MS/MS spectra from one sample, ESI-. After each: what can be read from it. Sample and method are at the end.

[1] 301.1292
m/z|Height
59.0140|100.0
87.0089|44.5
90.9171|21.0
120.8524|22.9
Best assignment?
Best ion formula, uncertain: C14H21O7-. Estimated probability 0.84. The spectrum may be mixed. It comes off at 932 s. Energy setting: 30.
Peaks:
  59.0140 = C2H3O2-
  87.0089 = C3H3O3-

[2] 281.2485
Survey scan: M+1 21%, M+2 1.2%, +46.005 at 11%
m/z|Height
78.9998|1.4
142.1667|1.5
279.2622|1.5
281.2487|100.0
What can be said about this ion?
The ion is C18H33O2-. This scan alone may not settle the call. It comes off at 935 s. Energy setting: 30.

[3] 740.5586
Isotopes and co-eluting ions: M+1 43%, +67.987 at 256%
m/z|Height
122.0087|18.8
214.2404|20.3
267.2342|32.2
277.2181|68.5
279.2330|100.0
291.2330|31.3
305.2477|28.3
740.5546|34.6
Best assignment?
Probably PC O-34:3, C42H80NO7P, as [M-H]-. Estimated probability 0.85. It comes off at 936 s. Energy setting: 30.
Peaks:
  277.2181 = C18H29O2-
  279.2330 = C18H31O2-
  291.2330 = C19H31O2-
  305.2477 = C20H33O2-
  740.5546 = precursor

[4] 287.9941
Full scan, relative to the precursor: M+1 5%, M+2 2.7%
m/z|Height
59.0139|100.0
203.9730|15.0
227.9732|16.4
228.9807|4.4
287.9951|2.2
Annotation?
Precursor loses C2H4O2 to 227.9732. Formula candidates: C8H8N3O5P2- (score 0.67, explains 100%); C6H11NO8PS- (score 0.13, explains 91%). Top candidate: [M-H]- of C8H9N3O5P2. Under C8H8N3O5P2-: main product ions: 227.9732 C6H4N3O3P2-, 203.9730 C4H4N3O3P2-, 59.0139 C2H3O2-. It comes off at 933 s. Energy setting: 30.

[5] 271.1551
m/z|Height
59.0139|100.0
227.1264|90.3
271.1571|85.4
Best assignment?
Best ion formula, uncertain: C14H23O5-. Estimated probability 0.66. The spectrum may be mixed. It comes off at 933 s. Energy setting: 30.
Peaks:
  59.0139 = C2H3O2-
  271.1571 = precursor

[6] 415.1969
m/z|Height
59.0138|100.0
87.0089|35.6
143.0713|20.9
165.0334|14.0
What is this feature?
Best ion formula, uncertain: C20H31O9-. Estimated probability 0.71. The spectrum may be mixed. It comes off at 933 s. Energy setting: 30.
Peaks:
  59.0138 = C2H3O2-
  87.0089 = C3H3O3-
  143.0713 = C7H11O3-

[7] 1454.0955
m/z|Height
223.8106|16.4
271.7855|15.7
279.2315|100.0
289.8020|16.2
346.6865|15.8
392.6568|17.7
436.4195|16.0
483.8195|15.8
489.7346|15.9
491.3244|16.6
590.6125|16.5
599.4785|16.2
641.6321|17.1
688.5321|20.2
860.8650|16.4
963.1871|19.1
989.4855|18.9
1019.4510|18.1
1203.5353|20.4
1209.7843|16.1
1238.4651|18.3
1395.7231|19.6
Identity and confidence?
The ion is C82H155N2O14P2-. Another ion of the same compound would help confirm this. Much of the strong signal is not assigned to this ion. It comes off at 935 s. Energy setting: 30.

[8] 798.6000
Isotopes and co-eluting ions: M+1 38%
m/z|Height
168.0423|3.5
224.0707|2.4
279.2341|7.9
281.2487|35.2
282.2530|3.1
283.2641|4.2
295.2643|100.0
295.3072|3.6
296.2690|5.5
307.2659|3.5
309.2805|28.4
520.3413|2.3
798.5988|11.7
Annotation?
Likely formula C45H86NO8P ([M-H]-, ion C45H85NO8P-). Estimated probability 0.89. It comes off at 936 s. Energy setting: 30.
Peaks:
  281.2487 = C18H33O2-
  283.2641 = C18H35O2-
  295.2643 = C19H35O2-
  309.2805 = C20H37O2-
  798.5988 = precursor

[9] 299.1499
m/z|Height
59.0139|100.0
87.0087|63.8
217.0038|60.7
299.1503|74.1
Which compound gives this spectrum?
The ion is C15H23O6-. This scan alone may not settle the call. Estimated probability 0.96. The spectrum may be mixed. It comes off at 935 s. Energy setting: 30.
Peaks:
  59.0139 = C2H3O2-
  87.0087 = C3H3O3-
  299.1503 = precursor

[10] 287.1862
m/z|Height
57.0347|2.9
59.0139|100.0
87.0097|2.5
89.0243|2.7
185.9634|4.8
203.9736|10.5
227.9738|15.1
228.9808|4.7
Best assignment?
Best ion formula, uncertain: C15H27O5-. Another ion of the same compound would help confirm this. Estimated probability 0.75. The spectrum may be mixed. It comes off at 936 s. Energy setting: 30.
Peaks:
  59.0139 = C2H3O2-

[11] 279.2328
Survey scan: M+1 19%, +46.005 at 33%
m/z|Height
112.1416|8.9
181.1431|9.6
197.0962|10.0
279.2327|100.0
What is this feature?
Best ion formula, uncertain: C18H31O2-. This scan alone may not settle the call. It comes off at 935 s. Energy setting: 30.

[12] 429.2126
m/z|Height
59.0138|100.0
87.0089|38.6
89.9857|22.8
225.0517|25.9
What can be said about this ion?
Best ion formula, uncertain: C21H33O9-. Estimated probability 0.54. The spectrum may be mixed. It comes off at 934 s. Energy setting: 30.
Peaks:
  59.0138 = C2H3O2-
  87.0089 = C3H3O3-

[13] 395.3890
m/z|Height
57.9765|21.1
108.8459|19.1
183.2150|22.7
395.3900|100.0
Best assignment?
Best ion formula, uncertain: C26H51O2-. The spectrum may be mixed. It comes off at 935 s. Energy setting: 30.

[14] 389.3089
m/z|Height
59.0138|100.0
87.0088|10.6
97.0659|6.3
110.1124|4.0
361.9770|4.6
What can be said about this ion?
Formula candidates: C22H45O3S- (score 0.83, explains 79%). Top candidate: [M-H]- of C22H46O3S. Under C22H45O3S-: fragment formulas: 97.0659 C6H9O-, 87.0088 C3H3O3-, 59.0138 C2H3O2-. The spectrum may be mixed. It comes off at 935 s. Energy setting: 30.

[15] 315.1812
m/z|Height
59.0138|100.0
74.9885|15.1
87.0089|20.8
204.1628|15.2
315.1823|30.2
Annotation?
Best ion formula, uncertain: C16H27O6-. Estimated probability 0.85. The spectrum may be mixed. It comes off at 934 s. Energy setting: 30.
Peaks:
  59.0138 = C2H3O2-
  87.0089 = C3H3O3-
  315.1823 = precursor

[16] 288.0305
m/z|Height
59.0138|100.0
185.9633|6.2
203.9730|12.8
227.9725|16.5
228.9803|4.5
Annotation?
Formula candidates: C11H12Cl2N3O2- (score 0.10, explains 72%). The spectrum may be mixed. It comes off at 935 s. Energy setting: 30.

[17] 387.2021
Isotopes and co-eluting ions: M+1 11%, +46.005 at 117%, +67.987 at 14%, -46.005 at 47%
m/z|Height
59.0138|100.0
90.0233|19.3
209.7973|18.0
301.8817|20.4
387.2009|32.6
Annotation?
Best ion formula, uncertain: C19H31O8-. Estimated probability 0.67. It comes off at 935 s. Energy setting: 30.
Peaks:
  59.0138 = C2H3O2-
  387.2009 = precursor

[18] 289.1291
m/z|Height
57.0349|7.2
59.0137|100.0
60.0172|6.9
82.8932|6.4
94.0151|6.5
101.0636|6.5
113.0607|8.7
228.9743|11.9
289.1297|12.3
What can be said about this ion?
Best ion formula, uncertain: C13H21O7-. Estimated probability 0.80. The spectrum may be mixed. It comes off at 935 s. Energy setting: 30.
Peaks:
  57.0349 = C3H5O-
  59.0137 = C2H3O2-
  113.0607 = C6H9O2- (loss of C7H12O5)
  289.1297 = precursor

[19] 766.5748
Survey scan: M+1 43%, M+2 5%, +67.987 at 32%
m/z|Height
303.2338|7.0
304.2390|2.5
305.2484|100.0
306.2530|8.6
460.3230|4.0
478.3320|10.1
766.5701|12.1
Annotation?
Likely formula C44H82NO7P ([M-H]-, ion C44H81NO7P-). Estimated probability 0.97. It comes off at 934 s. Energy setting: 30.
Peaks:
  303.2338 = C20H31O2-
  305.2484 = C20H33O2-
  766.5701 = precursor

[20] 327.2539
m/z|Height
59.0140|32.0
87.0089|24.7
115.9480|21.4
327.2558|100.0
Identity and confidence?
Best ion formula, uncertain: C19H35O4-. Estimated probability 0.82. The spectrum may be mixed. It comes off at 934 s. Energy setting: 30.
Peaks:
  59.0140 = C2H3O2-
  87.0089 = C3H3O3-
  327.2558 = precursor

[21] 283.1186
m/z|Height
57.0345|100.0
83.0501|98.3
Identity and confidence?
Best ion formula, uncertain: C14H19O6-. Estimated probability 0.61. The spectrum may be mixed. It comes off at 934 s. Energy setting: 30.
Peaks:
  57.0345 = C3H5O-
  83.0501 = C5H7O-

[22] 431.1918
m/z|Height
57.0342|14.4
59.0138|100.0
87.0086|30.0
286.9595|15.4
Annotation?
Best ion formula, uncertain: C20H31O10-. Estimated probability 0.62. The spectrum may be mixed. It comes off at 936 s. Energy setting: 30.
Peaks:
  57.0342 = C3H5O-
  59.0138 = C2H3O2-
  87.0086 = C3H3O3-

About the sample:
Species: Caenorhabditis elegans
Instrument: Thermo Orbitrap ID-X Tribrid
Genotype: wild type
Medium: NGM plates with OP50, 51 mM NaCl
Method: negative mode lipidomics, C18
Time: day 1 adult
Material: whole worms (day 1 adults)
This injection: sample source: C.Elegans tissue
Dataset: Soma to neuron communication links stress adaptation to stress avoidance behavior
